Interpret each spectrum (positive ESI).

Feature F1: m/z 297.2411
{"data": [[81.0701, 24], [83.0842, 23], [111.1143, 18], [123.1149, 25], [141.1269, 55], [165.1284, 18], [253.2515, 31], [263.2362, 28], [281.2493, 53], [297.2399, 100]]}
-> Neutral losses: CO2 to 253.2515. Low-mass fragments fit 81.0701 C6H9+. No confident formula. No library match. tR 6.7 min.

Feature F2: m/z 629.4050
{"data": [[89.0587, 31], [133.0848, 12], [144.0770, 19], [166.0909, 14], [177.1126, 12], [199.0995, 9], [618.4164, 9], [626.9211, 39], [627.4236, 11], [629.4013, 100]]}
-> Low-mass fragments fit 89.0587 C4H9O2+. Possible markers: 89.0587 (polyethylene glycol unit). No confident formula. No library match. tR 6.7 min.

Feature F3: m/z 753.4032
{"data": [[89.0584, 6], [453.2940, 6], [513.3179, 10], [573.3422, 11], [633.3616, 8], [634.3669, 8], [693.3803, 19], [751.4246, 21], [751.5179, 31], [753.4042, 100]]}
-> Neutral losses: C2H4O2 to 693.3803, C6H12O6 to 573.3422. No confident formula. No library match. tR 6.8 min.

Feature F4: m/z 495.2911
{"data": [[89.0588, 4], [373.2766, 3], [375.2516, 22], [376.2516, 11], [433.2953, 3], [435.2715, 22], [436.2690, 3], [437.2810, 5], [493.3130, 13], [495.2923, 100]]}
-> Tentative composition C25H44NaO8+. A better scan would help confirm this. tR 6.8 min.

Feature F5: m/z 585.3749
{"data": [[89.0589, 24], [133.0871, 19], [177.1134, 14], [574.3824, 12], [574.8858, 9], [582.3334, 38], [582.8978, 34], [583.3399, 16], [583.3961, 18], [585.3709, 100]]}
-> Low-mass fragments fit 89.0589 C4H9O2+. Possible markers: 89.0589 (polyethylene glycol unit). No confident formula. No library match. tR 6.8 min.

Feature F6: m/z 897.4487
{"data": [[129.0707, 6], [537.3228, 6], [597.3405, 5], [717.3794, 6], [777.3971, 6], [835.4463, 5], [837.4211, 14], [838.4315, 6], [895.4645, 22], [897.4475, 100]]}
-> Tentative composition C43H70NaO18+. A better scan would help confirm this. (p = 0.70). tR 6.8 min.
Peak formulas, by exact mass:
  717.3794 C37H58NaO12+
  777.3971 C39H62NaO14+
  835.4463 C42H68NaO15+ loss of CH2O3
  837.4211 C41H66NaO16+ loss of C2H4O2
  897.4475 C43H70NaO18+ (precursor)

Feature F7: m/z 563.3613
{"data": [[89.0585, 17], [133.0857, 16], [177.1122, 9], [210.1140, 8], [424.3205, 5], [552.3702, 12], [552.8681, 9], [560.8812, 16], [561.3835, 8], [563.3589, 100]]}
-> Low-mass fragments fit 89.0585 C4H9O2+. Possible markers: 89.0585 (polyethylene glycol unit). No confident formula. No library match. tR 6.8 min.

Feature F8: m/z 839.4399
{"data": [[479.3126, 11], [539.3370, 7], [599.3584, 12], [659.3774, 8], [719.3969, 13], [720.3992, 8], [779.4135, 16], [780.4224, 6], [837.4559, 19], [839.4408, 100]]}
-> Tentative composition C41H68NaO16+. A better scan would help confirm this. (p = 0.80). tR 6.8 min.
Peak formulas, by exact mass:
  479.3126 C29H44NaO4+
  599.3584 C28H55O13+
  659.3774 C35H56NaO10+
  720.3992 C37H61NaO12+•
  779.4135 C39H64NaO14+ loss of C2H4O2
  839.4408 C41H68NaO16+ (precursor)

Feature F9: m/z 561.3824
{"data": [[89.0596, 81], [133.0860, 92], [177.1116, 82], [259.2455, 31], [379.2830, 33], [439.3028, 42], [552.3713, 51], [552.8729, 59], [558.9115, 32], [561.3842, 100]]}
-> Low-mass fragments fit 133.0860 C6H13O3+, 89.0596 C4H9O2+. Possible markers: 133.0860 (polyethylene glycol unit), 89.0596 (polyethylene glycol unit). No confident formula. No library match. tR 6.8 min.

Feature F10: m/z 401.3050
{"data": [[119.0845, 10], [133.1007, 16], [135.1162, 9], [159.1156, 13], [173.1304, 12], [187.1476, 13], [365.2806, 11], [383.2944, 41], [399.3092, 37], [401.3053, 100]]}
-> Tentative composition C26H41O3+. (p = 0.83). tR 6.8 min.
Chance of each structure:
  CC(CCC(=O)O)C1CCC2C3CC=C4C(C)(C)C(=O)CCC4(C)C3CCC12C as [M+H]+: 0.08
  CC=C1C(O)C2C(CCC3(C)C(C(C)CCC(=O)O)CCC23)C2(C)CCC(O)CC12 as [M+H-H2O]+: 0.04
  not listed: 0.88
Peak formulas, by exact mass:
  119.0845 C9H11+
  133.1007 C10H13+
  135.1162 C10H15+
  159.1156 C12H15+
  187.1476 C14H19+
  365.2806 C26H37O+ loss of 2 H2O
  383.2944 C26H39O2+ loss of H2O
  401.3053 C26H41O3+ (precursor)

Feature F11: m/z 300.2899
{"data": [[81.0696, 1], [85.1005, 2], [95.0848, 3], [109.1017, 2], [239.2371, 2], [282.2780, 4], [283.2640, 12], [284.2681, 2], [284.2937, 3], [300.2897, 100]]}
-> [M+H]+ of C18H37NO2; probably Palmitoylethanolamide, CCCCCCCCCCCCCCCC(=O)NCCO or a near isomer. Class: Organonitrogen compounds. (p = 0.74). tR 6.8 min.
Chance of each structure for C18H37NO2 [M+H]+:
  Palmitoylethanolamide, CCCCCCCCCCCCCCCC(=O)NCCO: 0.74
  2-aminoethyl hexadecanoate, CCCCCCCCCCCCCCCC(=O)OCCN: 0.04
  not listed: 0.22
Peak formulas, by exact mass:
  81.0696 C6H9+
  85.1005 C6H13+
  95.0848 C7H11+
  109.1017 C8H13+
  239.2371 C16H31O+ loss of C2H7NO
  282.2780 C18H36NO+ loss of H2O
  283.2640 C18H35O2+ loss of NH3
  300.2897 C18H38NO2+ (precursor)

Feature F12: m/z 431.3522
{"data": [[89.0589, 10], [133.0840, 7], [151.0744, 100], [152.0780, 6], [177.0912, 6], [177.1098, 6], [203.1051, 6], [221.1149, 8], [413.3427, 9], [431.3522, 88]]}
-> Likely formula C28H46O3 ([M+H]+, ion C28H47O3+). (p = 0.83). tR 6.8 min.
Chance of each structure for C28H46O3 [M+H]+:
  Cc1c(O)cc2c(c1C)OC(C)(C(=O)CCC(C)CCCC(C)CCCC(C)C)CC2 (in silico): 0.08
  Cc1c(O)cc2c(c1C)OC(C)(CCCC(C)CCCC(C)CCCC(C)C)CC2=O: 0.04
  not listed: 0.88
Peak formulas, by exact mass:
  151.0744 C9H11O2+
  177.0912 C11H13O2+
  203.1051 C13H15O2+
  413.3427 C28H45O2+ loss of H2O
  431.3522 C28H47O3+ (precursor)

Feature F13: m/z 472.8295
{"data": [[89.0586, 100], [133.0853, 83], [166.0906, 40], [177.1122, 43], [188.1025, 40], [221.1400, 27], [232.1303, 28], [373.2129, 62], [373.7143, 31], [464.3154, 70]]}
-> Low-mass fragments fit 89.0586 C4H9O2+. Possible markers: 89.0586 (polyethylene glycol unit). No confident formula. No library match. tR 6.8 min.

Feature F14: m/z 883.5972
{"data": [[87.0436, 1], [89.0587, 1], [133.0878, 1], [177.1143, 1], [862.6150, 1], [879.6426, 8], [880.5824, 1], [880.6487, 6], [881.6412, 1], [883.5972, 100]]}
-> Tentative composition C43H88NaO16+. Another ion of the same compound would help confirm this. tR 6.9 min.

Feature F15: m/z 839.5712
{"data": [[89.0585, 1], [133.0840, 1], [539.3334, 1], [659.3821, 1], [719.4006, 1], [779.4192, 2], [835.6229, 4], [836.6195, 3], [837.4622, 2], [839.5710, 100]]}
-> Tentative composition C41H84NaO15+. Another ion of the same compound would help confirm this. tR 6.9 min.

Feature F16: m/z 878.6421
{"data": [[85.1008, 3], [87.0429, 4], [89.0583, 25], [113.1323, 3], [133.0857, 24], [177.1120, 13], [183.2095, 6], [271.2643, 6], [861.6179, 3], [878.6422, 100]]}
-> Tentative composition C43H92NO16+. (p = 0.71). tR 6.9 min.
Chance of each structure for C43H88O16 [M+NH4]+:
  CCCCCCCCCCCCCOCCOCCOCCOCCOCCOCCOCCOCCOCCOCCOCCOCCOCCOCCOCCO: 0.36
  CC(C)CCCCCCCCCCOCCOCCOCCOCCOCCOCCOCCOCCOCCOCCOCCOCCOCCOCCOCCO: 0.07
  not listed: 0.57
Peak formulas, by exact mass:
  85.1008 C6H13+
  87.0429 C4H7O2+
  113.1323 C8H17+
  133.0857 C6H13O3+
  177.1120 C8H17O4+
  183.2095 C13H27+
  861.6179 C43H89O16+ loss of NH3
  878.6422 C43H92NO16+ (precursor)

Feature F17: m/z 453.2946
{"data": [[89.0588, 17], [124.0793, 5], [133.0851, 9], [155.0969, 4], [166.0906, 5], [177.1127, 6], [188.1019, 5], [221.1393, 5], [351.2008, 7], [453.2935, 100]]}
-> Low-mass fragments fit 89.0588 C4H9O2+. Possible markers: 89.0588 (polyethylene glycol unit). No confident formula. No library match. tR 6.9 min.

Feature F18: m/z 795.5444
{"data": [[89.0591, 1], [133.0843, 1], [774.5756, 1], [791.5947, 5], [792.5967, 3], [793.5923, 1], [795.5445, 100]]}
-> Tentative composition C39H80NaO14+. Another ion of the same compound would help confirm this. tR 6.9 min.

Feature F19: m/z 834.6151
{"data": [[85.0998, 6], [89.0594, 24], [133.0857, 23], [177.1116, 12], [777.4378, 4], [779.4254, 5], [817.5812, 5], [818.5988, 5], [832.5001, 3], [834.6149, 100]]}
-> Tentative composition C41H88NO15+. A better scan would help confirm this. (p = 0.73). tR 6.9 min.
Chance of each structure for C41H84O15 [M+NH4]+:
  CCCCCCCCCCCCCOCCOCCOCCOCCOCCOCCOCCOCCOCCOCCOCCOCCOCCOCCO: 0.30
  not listed: 0.70
Peak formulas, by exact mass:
  89.0594 C4H9O2+
  133.0857 C6H13O3+
  177.1116 C8H17O4+
  817.5812 C41H85O15+ loss of NH3
  834.6149 C41H88NO15+ (precursor)

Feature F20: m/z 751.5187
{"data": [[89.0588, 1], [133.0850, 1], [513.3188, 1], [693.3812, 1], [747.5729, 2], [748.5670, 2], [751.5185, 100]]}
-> Tentative composition C37H76NaO13+. Another ion of the same compound would help confirm this. tR 6.9 min.

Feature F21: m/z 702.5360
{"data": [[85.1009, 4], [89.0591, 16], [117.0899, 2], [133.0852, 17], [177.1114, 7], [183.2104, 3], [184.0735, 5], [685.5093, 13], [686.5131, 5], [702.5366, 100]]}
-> [M+NH4]+ of C35H72O12; a weak lead is CCCCCCCCCCCCCOCCOCCOCCOCCOCCOCCOCCOCCOCCOCCOCCO or something close to it. (p = 0.52). tR 6.9 min.
Chance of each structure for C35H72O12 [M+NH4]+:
  CCCCCCCCCCCCCOCCOCCOCCOCCOCCOCCOCCOCCOCCOCCOCCO: 0.41
  CC(C)CCCCCCCCCCOCCOCCOCCOCCOCCOCCOCCOCCOCCOCCOCCO: 0.07
  not listed: 0.52
Peak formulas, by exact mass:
  85.1009 C6H13+
  89.0591 C4H9O2+
  117.0899 C6H13O2+
  133.0852 C6H13O3+
  177.1114 C8H17O4+
  183.2104 C13H27+
  184.0735 C9H12O4+•
  685.5093 C35H73O12+ loss of NH3
  702.5366 C35H76NO12+ (precursor)

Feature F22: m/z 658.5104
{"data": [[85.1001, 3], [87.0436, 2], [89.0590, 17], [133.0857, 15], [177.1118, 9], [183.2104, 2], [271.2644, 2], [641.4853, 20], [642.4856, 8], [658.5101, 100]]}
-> [M+NH4]+ of C33H68O11; a weak lead is C13-Alcohol-10-ethoxylate, CCCCCCCCCCCCCOCCOCCOCCOCCOCCOCCOCCOCCOCCOCCO or something close to it. Class: Organooxygen compounds. (p = 0.52). tR 6.9 min.
Chance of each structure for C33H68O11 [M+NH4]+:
  C13-Alcohol-10-ethoxylate, CCCCCCCCCCCCCOCCOCCOCCOCCOCCOCCOCCOCCOCCOCCO: 0.40
  CC(C)CCCCCCCCCCOCCOCCOCCOCCOCCOCCOCCOCCOCCOCCO: 0.07
  not listed: 0.53
Peak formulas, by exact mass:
  85.1001 C6H13+
  87.0436 C4H7O2+
  89.0590 C4H9O2+
  133.0857 C6H13O3+
  177.1118 C8H17O4+
  183.2104 C13H27+
  641.4853 C33H69O11+ loss of NH3
  658.5101 C33H72NO11+ (precursor)

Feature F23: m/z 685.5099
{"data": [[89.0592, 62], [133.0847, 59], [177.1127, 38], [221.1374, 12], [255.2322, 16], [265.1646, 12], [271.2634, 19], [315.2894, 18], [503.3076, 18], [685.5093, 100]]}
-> [M+H]+ of C35H72O12; a weak lead is CCCCCCCCCCCCCOCCOCCOCCOCCOCCOCCOCCOCCOCCOCCOCCO or something close to it. Class: Organooxygen compounds. (p = 0.51). tR 6.9 min.
Chance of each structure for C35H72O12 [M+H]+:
  CCCCCCCCCCCCCOCCOCCOCCOCCOCCOCCOCCOCCOCCOCCOCCO: 0.37
  CC(C)CCCCCCCCCCOCCOCCOCCOCCOCCOCCOCCOCCOCCOCCOCCO: 0.04
  not listed: 0.59
Peak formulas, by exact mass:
  89.0592 C4H9O2+
  133.0847 C6H13O3+
  177.1127 C8H17O4+
  221.1374 C10H21O5+
  255.2322 C16H31O2+
  265.1646 C12H25O6+
  271.2634 C17H35O2+
  315.2894 C19H39O3+
  503.3076 C22H47O12+
  685.5093 C35H73O12+ (precursor)

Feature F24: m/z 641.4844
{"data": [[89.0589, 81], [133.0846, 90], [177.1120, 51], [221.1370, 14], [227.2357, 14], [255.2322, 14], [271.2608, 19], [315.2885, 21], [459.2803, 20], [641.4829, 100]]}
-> [M+H]+ of C33H68O11; a weak lead is C13-Alcohol-10-ethoxylate, CCCCCCCCCCCCCOCCOCCOCCOCCOCCOCCOCCOCCOCCOCCO or something close to it. Class: Organooxygen compounds. (p = 0.51). tR 7.0 min.
Chance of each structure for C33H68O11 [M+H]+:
  C13-Alcohol-10-ethoxylate, CCCCCCCCCCCCCOCCOCCOCCOCCOCCOCCOCCOCCOCCOCCO: 0.34
  CC(C)CCCCCCCCCCOCCOCCOCCOCCOCCOCCOCCOCCOCCOCCO: 0.03
  not listed: 0.63
Peak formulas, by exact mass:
  89.0589 C4H9O2+
  133.0846 C6H13O3+
  177.1120 C8H17O4+
  221.1370 C10H21O5+
  227.2357 C15H31O+
  255.2322 C16H31O2+
  271.2608 C17H35O2+
  315.2885 C19H39O3+
  459.2803 C20H43O11+
  641.4829 C33H69O11+ (precursor)

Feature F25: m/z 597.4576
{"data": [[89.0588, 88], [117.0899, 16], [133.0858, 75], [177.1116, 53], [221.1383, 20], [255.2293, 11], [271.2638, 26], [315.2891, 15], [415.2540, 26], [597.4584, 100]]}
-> Likely formula C31H64O10 ([M+H]+, ion C31H65O10+). (p = 0.83). tR 7.0 min.
Chance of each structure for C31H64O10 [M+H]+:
  CCCCCCCCCCCCCOCCOCCOCCOCCOCCOCCOCCOCCOCCO: 0.35
  CCCCCCCCCCC(C)COCCOCCOCCOCCOCCOCCOCCOCCOCCO: 0.04
  CC(C)CCCCCCCCCCOCCOCCOCCOCCOCCOCCOCCOCCOCCO: 0.04
  CCCCCCCC(CCCCC)OCCOCCOCCOCCOCCOCCOCCOCCOCCO: 0.03
  not listed: 0.54
Peak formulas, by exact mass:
  89.0588 C4H9O2+
  117.0899 C6H13O2+
  133.0858 C6H13O3+
  177.1116 C8H17O4+
  221.1383 C10H21O5+
  271.2638 C17H35O2+
  315.2891 C19H39O3+
  415.2540 C18H39O10+
  597.4584 C31H65O10+ (precursor)

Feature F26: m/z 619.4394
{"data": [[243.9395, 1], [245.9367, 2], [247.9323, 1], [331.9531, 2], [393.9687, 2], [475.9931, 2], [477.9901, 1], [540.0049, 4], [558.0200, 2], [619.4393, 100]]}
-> Tentative composition C31H64NaO10+. Another ion of the same compound would help confirm this. tR 7.0 min.

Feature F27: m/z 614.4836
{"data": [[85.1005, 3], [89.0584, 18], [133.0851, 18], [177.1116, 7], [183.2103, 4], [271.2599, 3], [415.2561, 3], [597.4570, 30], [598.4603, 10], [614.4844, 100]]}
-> [M+NH4]+ of C31H64O10; a weak lead is CCCCCCCCCCCCCOCCOCCOCCOCCOCCOCCOCCOCCOCCO or something close to it. Class: Organooxygen compounds. (p = 0.51). tR 7.0 min.
Chance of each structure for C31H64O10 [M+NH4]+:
  CCCCCCCCCCCCCOCCOCCOCCOCCOCCOCCOCCOCCOCCO: 0.37
  CC(C)CCCCCCCCCCOCCOCCOCCOCCOCCOCCOCCOCCOCCO: 0.06
  CCCCCCCCCCC(C)COCCOCCOCCOCCOCCOCCOCCOCCOCCO: 0.04
  not listed: 0.53
Peak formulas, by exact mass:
  85.1005 C6H13+
  89.0584 C4H9O2+
  133.0851 C6H13O3+
  177.1116 C8H17O4+
  183.2103 C13H27+
  597.4570 C31H65O10+ loss of NH3
  614.4844 C31H68NO10+ (precursor)

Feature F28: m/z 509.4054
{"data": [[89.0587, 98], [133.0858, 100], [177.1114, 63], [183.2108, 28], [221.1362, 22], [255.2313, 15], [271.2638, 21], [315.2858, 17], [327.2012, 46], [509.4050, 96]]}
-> Likely formula C27H56O8 ([M+H]+, ion C27H57O8+). (p = 0.88). tR 7.0 min.
Chance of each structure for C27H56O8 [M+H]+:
  CCCCCCCCCCCCCOCCOCCOCCOCCOCCOCCOCCO: 0.27
  CC(C)CCCCCCCCCCOCCOCCOCCOCCOCCOCCOCCO: 0.11
  not listed: 0.62
Peak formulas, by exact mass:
  183.2108 C13H27+
  255.2313 C16H31O2+
  271.2638 C17H35O2+
  327.2012 C14H31O8+
  509.4050 C27H57O8+ (precursor)

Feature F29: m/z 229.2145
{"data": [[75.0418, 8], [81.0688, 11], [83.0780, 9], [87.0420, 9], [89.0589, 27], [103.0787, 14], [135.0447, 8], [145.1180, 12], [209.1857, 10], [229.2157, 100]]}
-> Tentative composition C14H29O2+. A better scan would help confirm this. tR 7.0 min.

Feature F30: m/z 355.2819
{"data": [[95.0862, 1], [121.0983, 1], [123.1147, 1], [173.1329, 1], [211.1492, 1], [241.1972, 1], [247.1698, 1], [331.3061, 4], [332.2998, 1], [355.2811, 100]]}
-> Tentative composition C21H39O4+. A better scan would help confirm this. tR 7.1 min.

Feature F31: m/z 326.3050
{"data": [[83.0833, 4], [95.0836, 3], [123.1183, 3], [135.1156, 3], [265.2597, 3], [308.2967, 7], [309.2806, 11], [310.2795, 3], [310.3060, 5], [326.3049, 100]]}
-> Composition C20H40NO2+; not identified further. A better scan would help confirm this. tR 7.1 min.

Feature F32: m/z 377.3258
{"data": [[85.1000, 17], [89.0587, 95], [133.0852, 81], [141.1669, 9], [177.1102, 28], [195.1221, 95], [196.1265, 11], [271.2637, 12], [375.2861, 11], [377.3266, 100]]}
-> Likely formula C21H44O5 ([M+H]+, ion C21H45O5+). A better scan would help confirm this. (p = 0.70). tR 7.1 min.
Chance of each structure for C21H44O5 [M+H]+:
  2-[2-[2-(2-tridecoxyethoxy)ethoxy]ethoxy]ethanol, CCCCCCCCCCCCCOCCOCCOCCOCCO: 0.24
  not listed: 0.76
Peak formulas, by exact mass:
  85.1000 C6H13+
  195.1221 C8H19O5+
  271.2637 C17H35O2+
  377.3266 C21H45O5+ (precursor)

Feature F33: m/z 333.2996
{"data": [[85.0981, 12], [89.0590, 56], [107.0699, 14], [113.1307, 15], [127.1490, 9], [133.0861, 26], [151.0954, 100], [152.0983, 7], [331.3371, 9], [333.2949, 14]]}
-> [M+H]+ of C19H40O4; a weak lead is 2-[2-(2-tridecoxyethoxy)ethoxy]ethanol, CCCCCCCCCCCCCOCCOCCOCCO or something close to it. Class: Organooxygen compounds. A better scan would help confirm this. (p = 0.54). tR 7.1 min.
Chance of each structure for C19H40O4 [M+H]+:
  2-[2-(2-tridecoxyethoxy)ethoxy]ethanol, CCCCCCCCCCCCCOCCOCCOCCO: 0.54
  not listed: 0.46
Peak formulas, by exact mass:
  107.0699 C4H11O3+
  151.0954 C6H15O4+

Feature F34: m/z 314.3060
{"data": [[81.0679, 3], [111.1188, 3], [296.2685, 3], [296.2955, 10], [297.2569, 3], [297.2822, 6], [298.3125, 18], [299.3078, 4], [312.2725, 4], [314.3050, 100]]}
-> Likely formula C19H39NO2 ([M+H]+, ion C19H40NO2+). tR 7.1 min.

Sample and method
Organism: Homo sapiens
Instrument: maXis impact HD
Sample: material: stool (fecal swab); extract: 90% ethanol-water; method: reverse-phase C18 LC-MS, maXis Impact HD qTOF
Title: American Gut Phase 1 - Metabolomics
